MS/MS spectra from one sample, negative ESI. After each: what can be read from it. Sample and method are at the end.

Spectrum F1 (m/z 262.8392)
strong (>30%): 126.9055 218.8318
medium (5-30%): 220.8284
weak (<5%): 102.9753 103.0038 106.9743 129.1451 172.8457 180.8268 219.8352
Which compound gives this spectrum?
Reads as inorganic or metal-containing ion. Confidence 0.80. RT 0.5 min.

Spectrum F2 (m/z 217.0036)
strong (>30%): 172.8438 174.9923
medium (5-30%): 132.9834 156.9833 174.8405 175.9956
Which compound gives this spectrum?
Reads as inorganic or metal-containing ion. Confidence 0.80. RT 0.7 min.

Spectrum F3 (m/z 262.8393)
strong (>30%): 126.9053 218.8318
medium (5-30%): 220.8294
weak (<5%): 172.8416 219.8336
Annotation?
Reads as inorganic or metal-containing ion. Confidence 0.80. RT 0.5 min.

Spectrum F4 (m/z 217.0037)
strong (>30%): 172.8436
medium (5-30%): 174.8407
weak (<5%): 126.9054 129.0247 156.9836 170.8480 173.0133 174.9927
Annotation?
Reads as inorganic or metal-containing ion. Confidence 0.80. The spectrum may be mixed. RT 0.6 min.

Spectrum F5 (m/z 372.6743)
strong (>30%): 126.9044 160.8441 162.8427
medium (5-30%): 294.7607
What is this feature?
Reads as inorganic or metal-containing ion. Confidence 0.80. RT 4.9 min.

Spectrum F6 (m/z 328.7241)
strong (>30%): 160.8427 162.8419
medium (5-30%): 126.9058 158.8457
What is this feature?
Reads as inorganic or metal-containing ion. Confidence 0.80. RT 4.9 min.

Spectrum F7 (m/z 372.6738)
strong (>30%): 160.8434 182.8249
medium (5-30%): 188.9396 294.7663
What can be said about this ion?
Reads as inorganic or metal-containing ion. This scan alone may not settle the call. Confidence 0.78. RT 4.8 min.

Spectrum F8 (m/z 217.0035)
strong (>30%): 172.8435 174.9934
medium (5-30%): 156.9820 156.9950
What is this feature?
Reads as inorganic or metal-containing ion. Confidence 0.80. RT 0.8 min.

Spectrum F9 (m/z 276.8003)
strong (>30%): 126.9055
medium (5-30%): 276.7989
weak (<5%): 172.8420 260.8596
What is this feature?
Reads as inorganic or metal-containing ion. This scan alone may not settle the call. Confidence 0.78. RT 0.6 min.

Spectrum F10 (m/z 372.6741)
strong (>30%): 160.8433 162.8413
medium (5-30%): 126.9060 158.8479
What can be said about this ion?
Reads as inorganic or metal-containing ion. This scan alone may not settle the call. Confidence 0.78. RT 5.1 min.

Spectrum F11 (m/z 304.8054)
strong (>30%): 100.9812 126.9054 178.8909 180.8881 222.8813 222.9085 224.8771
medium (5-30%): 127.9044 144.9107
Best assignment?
Reads as inorganic or metal-containing ion. Confidence 0.80. RT 0.5 min.

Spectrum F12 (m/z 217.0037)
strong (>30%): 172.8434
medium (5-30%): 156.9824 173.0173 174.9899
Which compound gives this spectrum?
Reads as inorganic or metal-containing ion. Confidence 0.80. RT 0.7 min.

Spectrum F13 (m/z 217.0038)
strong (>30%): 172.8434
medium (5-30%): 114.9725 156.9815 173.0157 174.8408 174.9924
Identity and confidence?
Reads as inorganic or metal-containing ion. Confidence 0.80. RT 0.7 min.

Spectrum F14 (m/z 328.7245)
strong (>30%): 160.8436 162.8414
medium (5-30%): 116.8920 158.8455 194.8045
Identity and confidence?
Reads as inorganic or metal-containing ion. This scan alone may not settle the call. Confidence 0.78. RT 4.9 min.

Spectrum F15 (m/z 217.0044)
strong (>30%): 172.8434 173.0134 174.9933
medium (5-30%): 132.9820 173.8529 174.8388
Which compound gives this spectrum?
Reads as inorganic or metal-containing ion. Confidence 0.80. RT 0.8 min.

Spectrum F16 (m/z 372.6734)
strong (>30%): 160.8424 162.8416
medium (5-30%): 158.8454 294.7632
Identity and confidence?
Reads as inorganic or metal-containing ion. This scan alone may not settle the call. Confidence 0.78. RT 5.0 min.

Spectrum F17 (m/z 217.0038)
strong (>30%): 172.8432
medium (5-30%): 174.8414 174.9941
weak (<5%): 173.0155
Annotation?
Reads as inorganic or metal-containing ion. Confidence 0.80. RT 0.7 min.

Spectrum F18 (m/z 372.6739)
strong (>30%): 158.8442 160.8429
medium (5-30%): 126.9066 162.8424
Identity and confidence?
Reads as inorganic or metal-containing ion. This scan alone may not settle the call. Confidence 0.78. RT 5.0 min.

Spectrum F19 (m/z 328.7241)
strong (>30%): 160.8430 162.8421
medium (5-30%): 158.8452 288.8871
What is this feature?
Reads as inorganic or metal-containing ion. This scan alone may not settle the call. Confidence 0.78. RT 4.8 min.

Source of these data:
Organism: Asparagopsis taxiformis
MS platform: Bruker timsTOF
Sample: material: gametophyte thalli; time: Spring; sampling year: 2023; month: 4
Project: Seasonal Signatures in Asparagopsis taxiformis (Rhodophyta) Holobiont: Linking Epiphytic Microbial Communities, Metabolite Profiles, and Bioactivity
